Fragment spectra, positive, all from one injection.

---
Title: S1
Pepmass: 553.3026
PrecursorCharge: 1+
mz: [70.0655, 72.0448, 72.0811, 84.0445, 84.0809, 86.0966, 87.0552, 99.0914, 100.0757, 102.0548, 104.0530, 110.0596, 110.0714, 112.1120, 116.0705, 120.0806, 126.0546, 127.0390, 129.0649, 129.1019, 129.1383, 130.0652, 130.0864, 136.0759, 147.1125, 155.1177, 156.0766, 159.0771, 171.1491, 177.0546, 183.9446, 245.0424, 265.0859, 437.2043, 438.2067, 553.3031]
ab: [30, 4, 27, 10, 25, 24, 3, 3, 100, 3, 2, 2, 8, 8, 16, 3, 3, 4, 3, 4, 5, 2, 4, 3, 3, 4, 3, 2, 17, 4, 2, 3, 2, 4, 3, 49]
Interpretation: Small ions: 116.0705 C5H10NO2+, 112.1120 C7H14N+, 86.0966 C5H12N+, 84.0809 C5H10N+, 84.0445 C4H6NO+, 72.0811 C4H10N+, 70.0655 C4H8N+. No confident formula. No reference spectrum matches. Retention 131 s.

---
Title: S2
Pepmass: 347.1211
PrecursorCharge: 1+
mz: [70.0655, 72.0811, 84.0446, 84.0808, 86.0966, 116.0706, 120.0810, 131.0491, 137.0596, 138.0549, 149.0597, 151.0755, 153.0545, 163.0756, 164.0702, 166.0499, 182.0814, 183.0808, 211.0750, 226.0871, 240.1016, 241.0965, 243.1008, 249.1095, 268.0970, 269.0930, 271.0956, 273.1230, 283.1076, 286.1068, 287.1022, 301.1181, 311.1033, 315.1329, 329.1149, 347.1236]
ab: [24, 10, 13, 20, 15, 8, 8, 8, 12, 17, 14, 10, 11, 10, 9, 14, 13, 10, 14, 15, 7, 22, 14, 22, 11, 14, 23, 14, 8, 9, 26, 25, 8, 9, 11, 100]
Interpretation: Best ion formula, uncertain: C17H19N2O6+. Estimated probability 0.78. Retention 132 s.
Peak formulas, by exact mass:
347.1236: precursor
329.1149: C17H17N2O5+ (loss of H2O)
311.1033: C17H15N2O4+ (loss of 2 H2O)
301.1181: C16H17N2O4+ (loss of CH2O2)
287.1022: C15H15N2O4+ (loss of C2H4O2)
286.1068: C16H16NO4+ (loss of CH3NO2)
283.1076: C16H15N2O3+ (loss of CH2O2 + H2O)
273.1230: C15H17N2O3+ (loss of C2H2O3)
271.0956: C16H15O4+ (loss of CH4N2O2)
269.0930: C15H13N2O3+ (loss of C2H6O3)
268.0970: C16H14NO3+ (loss of CH5NO3)
243.1008: C15H15O3+ (loss of C2H4N2O3)
241.0965: C14H13N2O2+ (loss of C3H6O4)
240.1016: C15H14NO2+ (loss of C2H5NO4)
226.0871: C14H12NO2+ (loss of C3H7NO4)
211.0750: C14H11O2+ (loss of C3H8N2O4)
183.0808: C13H11O+ (loss of C4H8N2O5)
182.0814: C9H12NO3+ (loss of C8H7NO3)
166.0499: C8H8NO3+ (loss of C9H11NO3)
164.0702: C9H10NO2+ (loss of C8H9NO4)
163.0756: C10H11O2+ (loss of C7H8N2O4)
153.0545: C8H9O3+ (loss of C9H10N2O3)
151.0755: C9H11O2+ (loss of C8H8N2O4)
149.0597: C9H9O2+ (loss of C8H10N2O4)
138.0549: C7H8NO2+
137.0596: C8H9O2+
131.0491: C9H7O+
120.0810: C8H10N+
116.0706: C5H10NO2+
86.0966: C5H12N+
84.0808: C5H10N+
84.0446: C4H6NO+
72.0811: C4H10N+
70.0655: C4H8N+

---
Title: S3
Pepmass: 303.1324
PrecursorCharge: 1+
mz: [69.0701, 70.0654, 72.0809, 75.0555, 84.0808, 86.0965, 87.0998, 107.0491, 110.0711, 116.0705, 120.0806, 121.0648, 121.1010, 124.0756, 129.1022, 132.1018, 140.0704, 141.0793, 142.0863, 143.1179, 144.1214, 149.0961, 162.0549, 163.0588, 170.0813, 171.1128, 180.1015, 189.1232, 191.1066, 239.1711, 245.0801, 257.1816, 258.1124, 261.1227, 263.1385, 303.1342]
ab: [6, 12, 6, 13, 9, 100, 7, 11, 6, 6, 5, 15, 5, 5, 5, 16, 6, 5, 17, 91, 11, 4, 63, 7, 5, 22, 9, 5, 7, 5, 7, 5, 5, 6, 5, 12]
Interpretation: Likely formula C16H18N2O4 ([M+H]+, ion C16H19N2O4+). Estimated probability 0.75. Retention 132 s.
Peak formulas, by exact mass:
303.1342: precursor
261.1227: C14H17N2O3+ (loss of C2H2O)
258.1124: C15H16NO3+ (loss of CH3NO)
245.0801: C14H13O4+ (loss of C2H6N2)
191.1066: C12H15O2+ (loss of C4H4N2O2)
180.1015: C10H14NO2+ (loss of C6H5NO2)
171.1128: C8H15N2O2+ (loss of C8H4O2)
170.0813: C8H12NO3+ (loss of C8H7NO)
162.0549: C9H8NO2+ (loss of C7H11NO2)
149.0961: C10H13O+ (loss of C6H6N2O3)
142.0863: C7H12NO2+ (loss of C9H7NO2)
140.0704: C7H10NO2+ (loss of C9H9NO2)
132.1018: C6H14NO2+ (loss of C10H5NO2)
129.1022: C6H13N2O+ (loss of C10H6O3)
124.0756: C7H10NO+ (loss of C9H9NO3)
121.0648: C8H9O+ (loss of C8H10N2O3)
120.0806: C8H10N+ (loss of C8H9NO4)
116.0705: C5H10NO2+ (loss of C11H9NO2)
107.0491: C7H7O+ (loss of C9H12N2O3)
86.0965: C5H12N+
84.0808: C5H10N+
75.0555: C2H7N2O+
72.0809: C4H10N+
70.0654: C4H8N+
69.0701: C5H9+

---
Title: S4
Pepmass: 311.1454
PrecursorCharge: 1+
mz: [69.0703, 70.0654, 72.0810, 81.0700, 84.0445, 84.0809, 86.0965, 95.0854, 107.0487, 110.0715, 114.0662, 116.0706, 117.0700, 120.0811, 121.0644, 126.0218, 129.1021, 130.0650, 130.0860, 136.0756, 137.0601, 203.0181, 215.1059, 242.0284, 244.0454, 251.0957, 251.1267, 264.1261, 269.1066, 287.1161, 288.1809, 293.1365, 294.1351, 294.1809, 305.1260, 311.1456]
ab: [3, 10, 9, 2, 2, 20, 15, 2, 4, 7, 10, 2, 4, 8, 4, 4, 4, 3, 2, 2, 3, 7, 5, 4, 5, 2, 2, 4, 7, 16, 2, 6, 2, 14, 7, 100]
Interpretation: Best ion formula, uncertain: C12H19N6O4+. This spectrum alone may not be enough to confirm it. Estimated probability 0.65. Retention 132 s.
Peak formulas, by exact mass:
311.1456: precursor
293.1365: C12H17N6O3+ (loss of H2O)
137.0601: C8H9O2+ (loss of C4H10N6O2)
136.0756: C8H10NO+ (loss of C4H9N5O3)
130.0860: C6H12NO2+ (loss of C6H7N5O2)
130.0650: C9H8N+ (loss of C3H11N5O4)
129.1021: C6H13N2O+ (loss of C6H6N4O3)
121.0644: C8H9O+ (loss of C4H10N6O3)
120.0811: C8H10N+ (loss of C4H9N5O4)
114.0662: C4H8N3O+ (loss of C8H11N3O3)
110.0715: C5H8N3+
107.0487: C7H7O+
95.0854: C7H11+
86.0965: C5H12N+
84.0809: C5H10N+
84.0445: C4H6NO+
81.0700: C6H9+
72.0810: C4H10N+
70.0654: C4H8N+
69.0703: C5H9+
Ranked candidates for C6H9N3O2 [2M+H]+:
histidine, NC(Cc1c[nH]cn1)C(=O)O 0.30
something else 0.70

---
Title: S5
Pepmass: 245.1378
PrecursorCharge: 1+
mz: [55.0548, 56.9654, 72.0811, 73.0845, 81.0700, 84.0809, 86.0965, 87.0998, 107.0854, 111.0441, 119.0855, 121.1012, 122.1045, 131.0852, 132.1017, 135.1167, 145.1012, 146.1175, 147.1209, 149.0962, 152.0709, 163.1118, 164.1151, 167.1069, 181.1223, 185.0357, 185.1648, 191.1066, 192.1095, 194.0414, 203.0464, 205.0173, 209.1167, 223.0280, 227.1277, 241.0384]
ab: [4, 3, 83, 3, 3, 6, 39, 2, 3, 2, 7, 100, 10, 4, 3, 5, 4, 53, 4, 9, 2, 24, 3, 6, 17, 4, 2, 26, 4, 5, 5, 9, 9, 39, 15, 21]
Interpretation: Neutral losses: H2O to 227.1277, 3 H2O to 191.1066, CH2O2 + H2O to 181.1223. Small ions: 86.0965 C5H12N+, 84.0809 C5H10N+, 72.0811 C4H10N+. No confident formula. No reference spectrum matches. Retention 133 s.

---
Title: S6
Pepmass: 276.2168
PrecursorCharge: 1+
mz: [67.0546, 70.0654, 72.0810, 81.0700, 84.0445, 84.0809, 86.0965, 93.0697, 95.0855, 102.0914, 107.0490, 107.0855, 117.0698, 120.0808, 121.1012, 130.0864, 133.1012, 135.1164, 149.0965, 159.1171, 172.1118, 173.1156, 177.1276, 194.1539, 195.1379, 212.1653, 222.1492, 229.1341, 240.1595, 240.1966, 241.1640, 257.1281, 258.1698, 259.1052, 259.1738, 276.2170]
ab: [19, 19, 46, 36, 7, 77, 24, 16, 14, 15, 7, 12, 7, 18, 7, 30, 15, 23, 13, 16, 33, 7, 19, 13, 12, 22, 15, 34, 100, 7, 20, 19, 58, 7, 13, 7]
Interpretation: Likely formula C14H29NO4 ([M+H]+, ion C14H30NO4+). This scan alone may not settle the call. Estimated probability 0.72. Retention 134 s.
Peak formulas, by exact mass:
276.2170: precursor
240.1966: C14H26NO2+ (loss of 2 H2O)
212.1653: C12H22NO2+ (loss of C2H8O2)
195.1379: C12H19O2+ (loss of C2H11NO2)
194.1539: C12H20NO+ (loss of C2H10O3)
177.1276: C12H17O+ (loss of C2H13NO3)
159.1171: C12H15+ (loss of C2H15NO4)
149.0965: C10H13O+ (loss of C4H17NO3)
135.1164: C10H15+ (loss of C4H15NO4)
130.0864: C6H12NO2+ (loss of C8H18O2)
120.0808: C8H10N+ (loss of C6H20O4)
117.0698: C9H9+ (loss of C5H21NO4)
107.0855: C8H11+ (loss of C6H19NO4)
107.0490: C7H7O+ (loss of C7H23NO3)
102.0914: C5H12NO+ (loss of C9H18O3)
95.0855: C7H11+ (loss of C7H19NO4)
93.0697: C7H9+ (loss of C7H21NO4)
86.0965: C5H12N+ (loss of C9H18O4)
84.0809: C5H10N+ (loss of C9H20O4)
84.0445: C4H6NO+ (loss of C10H24O3)
81.0700: C6H9+ (loss of C8H21NO4)
72.0810: C4H10N+
70.0654: C4H8N+
67.0546: C5H7+

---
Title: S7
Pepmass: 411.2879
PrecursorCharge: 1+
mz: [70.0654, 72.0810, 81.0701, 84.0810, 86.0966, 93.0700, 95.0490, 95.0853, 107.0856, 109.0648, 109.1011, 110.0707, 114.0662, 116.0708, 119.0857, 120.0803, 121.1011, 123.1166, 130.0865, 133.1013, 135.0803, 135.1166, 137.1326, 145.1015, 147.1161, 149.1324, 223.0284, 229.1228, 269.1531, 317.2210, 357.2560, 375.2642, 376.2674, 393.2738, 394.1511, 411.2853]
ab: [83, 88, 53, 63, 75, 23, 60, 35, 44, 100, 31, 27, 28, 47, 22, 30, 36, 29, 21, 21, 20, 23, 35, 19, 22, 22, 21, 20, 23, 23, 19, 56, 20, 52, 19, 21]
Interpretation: Best ion formula, uncertain: C22H39N2O5+. Estimated probability 0.50. Retention 136 s.
Peak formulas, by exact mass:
411.2853: precursor
393.2738: C22H37N2O4+ (loss of H2O)
375.2642: C22H35N2O3+ (loss of 2 H2O)
357.2560: C22H33N2O2+ (loss of 3 H2O)
317.2210: C19H29N2O2+ (loss of C3H10O3)
149.1324: C11H17+
147.1161: C11H15+
145.1015: C11H13+
137.1326: C10H17+
135.1166: C10H15+
135.0803: C9H11O+
130.0865: C6H12NO2+
123.1166: C9H15+
120.0803: C8H10N+
119.0857: C9H11+
116.0708: C5H10NO2+
109.1011: C8H13+
109.0648: C7H9O+
107.0856: C8H11+
95.0853: C7H11+
95.0490: C6H7O+
93.0700: C7H9+
86.0966: C5H12N+
84.0810: C5H10N+
81.0701: C6H9+
72.0810: C4H10N+
70.0654: C4H8N+

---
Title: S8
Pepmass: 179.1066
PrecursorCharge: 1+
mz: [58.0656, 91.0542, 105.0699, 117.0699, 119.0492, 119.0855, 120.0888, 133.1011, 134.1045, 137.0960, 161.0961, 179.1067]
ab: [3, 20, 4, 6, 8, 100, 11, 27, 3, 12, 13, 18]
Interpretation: Likely formula C11H14O2 ([M+H]+, ion C11H15O2+). Estimated probability 0.78. Retention 137 s.
Peak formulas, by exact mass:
179.1067: precursor
161.0961: C11H13O+ (loss of H2O)
137.0960: C9H13O+ (loss of C2H2O)
119.0855: C9H11+ (loss of C2H4O2)
119.0492: C8H7O+ (loss of C3H8O)
117.0699: C9H9+ (loss of C2H6O2)
105.0699: C8H9+ (loss of C3H6O2)
91.0542: C7H7+ (loss of C4H8O2)

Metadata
Species: Mus musculus
Acquired on: Q Exactive
Study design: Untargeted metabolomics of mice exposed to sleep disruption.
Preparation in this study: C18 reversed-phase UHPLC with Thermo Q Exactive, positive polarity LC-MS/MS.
Treatment: sleep disruption (group not specified)
Strain: C57BL/6N
Method: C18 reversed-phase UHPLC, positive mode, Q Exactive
Dataset: ONR MouseStudy
MassIVE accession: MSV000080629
